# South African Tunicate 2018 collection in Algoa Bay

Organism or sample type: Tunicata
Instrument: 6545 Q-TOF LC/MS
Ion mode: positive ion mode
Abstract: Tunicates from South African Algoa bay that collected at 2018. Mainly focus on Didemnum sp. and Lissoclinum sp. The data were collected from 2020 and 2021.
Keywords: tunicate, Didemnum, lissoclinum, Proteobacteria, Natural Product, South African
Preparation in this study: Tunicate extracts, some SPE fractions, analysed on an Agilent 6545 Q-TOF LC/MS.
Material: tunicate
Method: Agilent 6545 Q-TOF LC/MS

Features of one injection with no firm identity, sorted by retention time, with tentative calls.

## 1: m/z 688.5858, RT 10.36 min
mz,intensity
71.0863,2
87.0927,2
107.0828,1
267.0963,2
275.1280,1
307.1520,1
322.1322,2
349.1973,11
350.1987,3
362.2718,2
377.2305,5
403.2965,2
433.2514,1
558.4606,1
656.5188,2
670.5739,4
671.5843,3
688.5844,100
Mass differences fit H2O to 670.5739. Tentative formulas, best first: C38H78N3O7+, score 0.09.

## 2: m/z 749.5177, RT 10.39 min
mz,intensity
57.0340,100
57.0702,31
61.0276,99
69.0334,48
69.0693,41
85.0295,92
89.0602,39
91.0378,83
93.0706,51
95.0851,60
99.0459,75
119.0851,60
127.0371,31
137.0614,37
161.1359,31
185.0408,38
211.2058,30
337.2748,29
Low-mass fragments fit 119.0851 C9H11+, 95.0851 C7H11+, 93.0706 C7H9+, 89.0602 C4H9O2+, 69.0693 C5H9+, 69.0334 C4H5O+, 61.0276 C2H5O2+, 57.0702 C4H9+, 57.0340 C3H5O+.

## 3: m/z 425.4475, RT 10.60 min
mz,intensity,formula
57.0700,7,C4H9+
58.0743,1,
71.0861,5,C5H11+
85.1008,2,C6H13+
86.1034,1,
158.1901,2,C10H24N+
186.2212,10,C12H28N+
187.2244,3,
188.2274,1,
214.2525,15,C14H32N+
215.2553,3,
425.4474,100,C27H57N2O+ precursor
[M+H]+ of C27H56N2O; probably 1-dodecyl-3-tetradecylurea, CCCCCCCCCCCCCCNC(=O)NCCCCCCCCCCCC or a near isomer. Likely class: Organic carbonic acids and derivatives. (p = 0.73).
Candidates for C27H56N2O [M+H]+, with the chance of each: 1-dodecyl-3-tetradecylurea, CCCCCCCCCCCCCCNC(=O)NCCCCCCCCCCCC 0.73 | other 0.27

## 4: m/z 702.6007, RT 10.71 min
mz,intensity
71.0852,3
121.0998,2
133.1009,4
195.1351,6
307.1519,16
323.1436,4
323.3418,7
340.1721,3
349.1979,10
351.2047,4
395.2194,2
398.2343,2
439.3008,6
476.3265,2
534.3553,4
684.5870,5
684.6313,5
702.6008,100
Mass differences fit H2O to 684.5870. Low-mass fragments fit 133.1009 C10H13+, 71.0852 C5H11+.

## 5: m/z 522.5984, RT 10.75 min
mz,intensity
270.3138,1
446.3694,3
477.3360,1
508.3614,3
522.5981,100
Tentative composition C36H76N+.

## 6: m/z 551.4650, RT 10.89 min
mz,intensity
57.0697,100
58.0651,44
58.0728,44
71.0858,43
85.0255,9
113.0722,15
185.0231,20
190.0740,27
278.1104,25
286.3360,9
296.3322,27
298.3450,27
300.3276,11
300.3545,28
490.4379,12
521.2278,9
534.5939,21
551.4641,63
Low-mass fragments fit 71.0858 C5H11+, 58.0651 C3H8N+, 57.0697 C4H9+.

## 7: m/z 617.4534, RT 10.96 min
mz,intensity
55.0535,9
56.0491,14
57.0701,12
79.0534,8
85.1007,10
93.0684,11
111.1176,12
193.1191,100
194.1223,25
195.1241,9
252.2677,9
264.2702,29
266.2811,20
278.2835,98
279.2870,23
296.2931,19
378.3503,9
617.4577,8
Tentative composition C36H61N2O6+. A better scan would help confirm this.

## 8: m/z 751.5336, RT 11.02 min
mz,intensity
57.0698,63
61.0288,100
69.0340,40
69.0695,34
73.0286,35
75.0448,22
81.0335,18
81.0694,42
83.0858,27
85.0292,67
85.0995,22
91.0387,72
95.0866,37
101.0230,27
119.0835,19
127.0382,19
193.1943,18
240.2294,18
Low-mass fragments fit 101.0230 C4H5O3+, 91.0387 C3H7O3+, 83.0858 C6H11+, 81.0694 C6H9+, 81.0335 C5H5O+, 73.0286 C3H5O2+, 69.0695 C5H9+, 69.0340 C4H5O+, 61.0288 C2H5O2+, 57.0698 C4H9+.

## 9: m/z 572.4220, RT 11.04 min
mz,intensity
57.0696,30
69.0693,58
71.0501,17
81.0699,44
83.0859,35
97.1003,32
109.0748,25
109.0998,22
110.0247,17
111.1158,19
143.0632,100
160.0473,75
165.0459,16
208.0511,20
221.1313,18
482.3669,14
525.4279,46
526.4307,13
Low-mass fragments fit 111.1158 C8H15+, 97.1003 C7H13+, 83.0859 C6H11+, 81.0699 C6H9+, 69.0693 C5H9+, 57.0696 C4H9+.

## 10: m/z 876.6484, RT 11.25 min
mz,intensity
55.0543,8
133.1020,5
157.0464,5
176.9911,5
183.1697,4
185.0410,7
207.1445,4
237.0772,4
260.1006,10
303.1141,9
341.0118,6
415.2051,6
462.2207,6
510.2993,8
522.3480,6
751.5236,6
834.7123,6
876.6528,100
Low-mass fragments fit 55.0543 C4H7+.

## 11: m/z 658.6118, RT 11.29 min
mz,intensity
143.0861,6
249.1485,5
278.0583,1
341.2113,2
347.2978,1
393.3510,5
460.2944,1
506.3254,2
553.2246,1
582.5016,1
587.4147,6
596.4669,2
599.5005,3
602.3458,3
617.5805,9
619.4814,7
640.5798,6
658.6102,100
Tentative composition C43H80NO3+. A better scan would help confirm this.

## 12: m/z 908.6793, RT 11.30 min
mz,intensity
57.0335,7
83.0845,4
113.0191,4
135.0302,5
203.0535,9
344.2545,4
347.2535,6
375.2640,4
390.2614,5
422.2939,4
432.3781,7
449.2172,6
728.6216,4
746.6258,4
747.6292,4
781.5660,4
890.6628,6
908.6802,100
Mass differences fit C6H10O5 to 746.6258. Low-mass fragments fit 83.0845 C6H11+, 57.0335 C3H5O+.

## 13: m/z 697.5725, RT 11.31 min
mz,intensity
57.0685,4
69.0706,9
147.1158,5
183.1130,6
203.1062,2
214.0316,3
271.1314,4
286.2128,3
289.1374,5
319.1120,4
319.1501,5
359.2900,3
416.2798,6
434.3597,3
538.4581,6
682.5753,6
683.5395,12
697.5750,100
Low-mass fragments fit 147.1158 C11H15+, 69.0706 C5H9+.

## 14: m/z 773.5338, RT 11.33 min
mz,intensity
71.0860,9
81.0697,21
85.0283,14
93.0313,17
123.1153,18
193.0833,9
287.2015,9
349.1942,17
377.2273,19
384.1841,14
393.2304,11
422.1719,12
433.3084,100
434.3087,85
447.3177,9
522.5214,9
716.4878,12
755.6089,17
Low-mass fragments fit 85.0283 C4H5O2+, 81.0697 C6H9+, 71.0860 C5H11+.

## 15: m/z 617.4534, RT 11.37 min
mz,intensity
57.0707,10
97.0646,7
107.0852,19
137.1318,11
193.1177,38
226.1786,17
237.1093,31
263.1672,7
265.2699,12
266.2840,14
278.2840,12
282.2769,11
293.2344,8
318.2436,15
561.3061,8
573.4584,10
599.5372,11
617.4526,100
Low-mass fragments fit 137.1318 C10H17+, 107.0852 C8H11+.

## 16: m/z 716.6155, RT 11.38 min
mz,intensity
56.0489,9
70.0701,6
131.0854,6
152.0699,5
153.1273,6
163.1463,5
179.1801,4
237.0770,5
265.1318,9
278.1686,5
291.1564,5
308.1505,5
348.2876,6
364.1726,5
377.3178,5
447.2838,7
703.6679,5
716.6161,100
Low-mass fragments fit 153.1273 C10H17O+, 131.0854 C10H11+, 56.0489 C3H6N+.

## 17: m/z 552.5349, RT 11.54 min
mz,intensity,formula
55.0544,67,C4H7+
57.0704,100,C4H9+
60.0445,18,C2H6NO+
67.0543,47,C5H7+
69.0695,50,C5H9+
70.0655,18,C4H8N+
71.0854,44,C5H11+
77.0389,19,C6H5+
79.0536,55,C6H7+
81.0702,51,C6H9+
82.0659,17,C5H8N+
83.0831,12,
85.1022,12,
89.0779,15,
93.0694,74,C7H9+
95.0844,37,C7H11+
107.0858,25,C8H11+
109.1032,12,
Tentative composition C35H70NO3+. (p = 0.86)

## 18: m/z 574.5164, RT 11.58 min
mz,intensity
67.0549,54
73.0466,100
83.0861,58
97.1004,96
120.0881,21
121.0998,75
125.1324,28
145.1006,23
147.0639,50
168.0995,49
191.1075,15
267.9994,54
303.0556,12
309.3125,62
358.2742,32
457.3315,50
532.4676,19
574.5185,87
Tentative composition C35H69NNaO3+. This ion alone may not settle the call.

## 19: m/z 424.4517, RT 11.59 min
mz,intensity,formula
55.0542,17,C4H7+
57.0703,100,C4H9+
69.0704,16,C5H9+
70.0649,7,C4H8N+
71.0858,28,C5H11+
74.0588,20,
85.1009,10,C6H13+
88.0757,52,C4H10NO+
102.0912,18,C5H12NO+
116.1080,11,
121.1005,7,C9H13+
200.2010,26,C12H26NO+
201.2036,13,
212.2377,7,C14H30N+
228.2313,21,C14H30NO+
256.2619,26,C16H34NO+
270.2794,8,C17H36NO+
424.4503,50,C28H58NO+ precursor
Likely formula C28H57NO ([M+H]+, ion C28H58NO+). Likely class: Fatty Acyls. (p = 0.97).
Candidates for C28H57NO [M+H]+, with the chance of each: N-dodecylhexadecanamide, CCCCCCCCCCCCCCCC(=O)NCCCCCCCCCCCC 0.13 | N-hexadecyldodecanamide, CCCCCCCCCCCCCCCCNC(=O)CCCCCCCCCCC 0.13 | N-tetradecyltetradecanamide, CCCCCCCCCCCCCCNC(=O)CCCCCCCCCCCCC 0.06 | other 0.68

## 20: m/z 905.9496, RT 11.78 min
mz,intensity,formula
57.0702,19,C4H9+
71.0855,12,C5H11+
85.1013,5,C6H13+
158.1904,6,C10H24N+
186.2217,22,C12H28N+
187.2248,5,
214.2525,16,C14H32N+
242.2846,21,C16H36N+
243.2868,4,
270.3153,4,C18H40N+
453.4777,100,C29H61N2O+
454.4812,33,
455.4828,3,
Tentative composition C58H121N4O2+. (p = 0.74)

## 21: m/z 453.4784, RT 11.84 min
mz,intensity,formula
57.0707,4,C4H9+
58.0730,2,
71.0864,1,C5H11+
85.1027,2,
133.0841,1,
151.0737,1,
186.2210,16,C12H28N+
212.2418,1,
214.2530,11,C14H32N+
215.2547,2,
242.2836,9,C16H36N+
243.2921,1,
244.2981,1,
270.3169,2,
434.8890,2,
453.4777,100,C29H61N2O+ precursor
Tentative composition C29H61N2O+. A better scan would help confirm this. (p = 0.78).
Candidates for C29H60N2O [M+H]+, with the chance of each: 26-methylheptacosylurea, CC(C)CCCCCCCCCCCCCCCCCCCCCCCCCNC(N)=O 0.08 | octacosylurea, CCCCCCCCCCCCCCCCCCCCCCCCCCCCNC(N)=O 0.03 | other 0.89

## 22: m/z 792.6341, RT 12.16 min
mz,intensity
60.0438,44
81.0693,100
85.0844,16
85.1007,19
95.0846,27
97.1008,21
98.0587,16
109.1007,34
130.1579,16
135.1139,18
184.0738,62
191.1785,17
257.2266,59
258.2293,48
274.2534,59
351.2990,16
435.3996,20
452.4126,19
Low-mass fragments fit 130.1579 C8H20N+, 109.1007 C8H13+, 97.1008 C7H13+, 95.0846 C7H11+, 85.1007 C6H13+, 81.0693 C6H9+, 60.0438 C2H6NO+.

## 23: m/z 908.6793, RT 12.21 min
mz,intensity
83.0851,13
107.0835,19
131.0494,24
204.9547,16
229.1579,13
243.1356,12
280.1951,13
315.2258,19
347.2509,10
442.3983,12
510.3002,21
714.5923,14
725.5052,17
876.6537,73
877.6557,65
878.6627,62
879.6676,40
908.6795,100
Mass differences fit CH4O to 876.6537. Low-mass fragments fit 83.0851 C6H11+.

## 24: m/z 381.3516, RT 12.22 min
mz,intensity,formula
69.0693,45,C5H9+
81.0703,43,C6H9+
83.0853,45,C6H11+
93.0693,37,C7H9+
97.1002,29,C7H13+
121.1005,28,C9H13+
133.1005,35,C10H13+
135.1165,22,C10H15+
149.1318,19,C11H17+
163.1492,34,
173.1306,38,
177.1636,57,C13H21+
201.1633,38,C15H21+
240.1468,25,
245.2258,17,C18H29+
255.2108,56,C19H27+
297.2615,19,
381.3507,100,C28H45+ precursor
Tentative composition C28H45+. (p = 0.86)

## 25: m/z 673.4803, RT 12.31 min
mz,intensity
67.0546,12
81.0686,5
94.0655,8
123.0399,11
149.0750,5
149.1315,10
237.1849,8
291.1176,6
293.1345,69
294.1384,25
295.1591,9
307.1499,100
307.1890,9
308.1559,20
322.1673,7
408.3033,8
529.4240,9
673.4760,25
Tentative composition C37H70O8P+. A better scan would help confirm this.
